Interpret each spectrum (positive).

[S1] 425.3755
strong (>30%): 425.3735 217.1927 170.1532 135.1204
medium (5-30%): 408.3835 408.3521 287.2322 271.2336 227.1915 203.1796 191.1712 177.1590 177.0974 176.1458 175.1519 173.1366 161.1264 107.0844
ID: Peaks explained: 203.1796 C15H23+, 107.0844 C8H11+. Tentative composition C30H49O+. Much of the strong signal is not assigned to this ion. Observed at 8.8 min.

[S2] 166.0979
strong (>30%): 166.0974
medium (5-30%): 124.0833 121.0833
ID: Tentative composition C8H12N3O+. This scan alone may not settle the call. Observed at 8.8 min.

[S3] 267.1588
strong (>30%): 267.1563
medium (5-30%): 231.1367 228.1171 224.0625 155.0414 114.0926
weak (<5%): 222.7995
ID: Precursor loses 2 H2O to 231.1367. Tentative composition C15H23O4+. Observed at 8.7 min.

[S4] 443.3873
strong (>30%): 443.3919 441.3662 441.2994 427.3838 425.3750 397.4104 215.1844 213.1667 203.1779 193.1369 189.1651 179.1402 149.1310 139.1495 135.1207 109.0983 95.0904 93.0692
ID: Precursor loses H2O to 425.3750. Observed at 8.8 min.

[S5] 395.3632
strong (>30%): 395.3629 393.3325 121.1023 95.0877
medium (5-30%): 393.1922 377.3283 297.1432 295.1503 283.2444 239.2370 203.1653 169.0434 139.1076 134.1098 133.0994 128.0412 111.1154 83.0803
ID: Tentative composition C29H47+. This scan alone may not settle the call. Much of the strong signal is not assigned to this ion. Observed at 8.8 min.

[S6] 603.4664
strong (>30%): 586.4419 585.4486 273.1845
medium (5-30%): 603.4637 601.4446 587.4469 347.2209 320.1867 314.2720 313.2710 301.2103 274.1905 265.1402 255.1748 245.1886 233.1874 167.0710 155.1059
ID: Tentative composition C37H63O6+. This scan alone may not settle the call. Confidence 0.71. Observed at 8.8 min.

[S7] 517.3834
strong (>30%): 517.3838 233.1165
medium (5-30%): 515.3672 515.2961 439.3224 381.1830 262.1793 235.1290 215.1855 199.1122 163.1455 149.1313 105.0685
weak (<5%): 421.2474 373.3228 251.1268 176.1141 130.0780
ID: Tentative composition C30H54NaO5+. This scan alone may not settle the call. Observed at 8.8 min.

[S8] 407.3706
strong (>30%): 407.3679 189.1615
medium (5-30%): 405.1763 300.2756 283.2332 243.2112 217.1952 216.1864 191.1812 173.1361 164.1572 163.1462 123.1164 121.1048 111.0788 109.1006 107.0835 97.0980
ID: Low-mass fragments fit 123.1164 C9H15+, 109.1006 C8H13+. Observed at 8.8 min.

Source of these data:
Organism or sample type: Homo sapiens
Acquired on: maXis
Preparation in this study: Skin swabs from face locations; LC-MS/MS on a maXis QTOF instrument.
Sample: treatment: Colgate facial cleanser; time: day 14, 24 hours after use; material: facial skin swab
Study: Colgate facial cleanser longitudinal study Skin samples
